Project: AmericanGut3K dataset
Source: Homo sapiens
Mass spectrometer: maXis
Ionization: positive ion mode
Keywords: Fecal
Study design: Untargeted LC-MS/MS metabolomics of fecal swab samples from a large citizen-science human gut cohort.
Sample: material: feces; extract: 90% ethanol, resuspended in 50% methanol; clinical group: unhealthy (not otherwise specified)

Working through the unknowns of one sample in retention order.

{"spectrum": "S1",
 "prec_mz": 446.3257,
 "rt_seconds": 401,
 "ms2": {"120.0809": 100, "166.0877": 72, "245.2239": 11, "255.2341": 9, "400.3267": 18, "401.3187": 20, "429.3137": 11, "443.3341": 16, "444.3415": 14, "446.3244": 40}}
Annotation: Tentative composition C27H44NO4+. This scan alone may not settle the call.

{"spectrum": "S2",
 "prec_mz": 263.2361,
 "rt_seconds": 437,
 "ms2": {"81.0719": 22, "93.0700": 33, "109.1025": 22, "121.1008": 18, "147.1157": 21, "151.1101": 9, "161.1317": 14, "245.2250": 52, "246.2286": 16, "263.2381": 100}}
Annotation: Composition C18H31O+; not identified further. This scan alone may not settle the call.

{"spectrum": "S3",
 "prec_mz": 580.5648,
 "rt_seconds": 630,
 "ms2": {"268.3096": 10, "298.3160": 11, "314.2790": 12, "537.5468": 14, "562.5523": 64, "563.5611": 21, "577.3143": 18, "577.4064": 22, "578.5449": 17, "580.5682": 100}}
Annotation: Composition C37H74NO3+; not identified further. This scan alone may not settle the call.
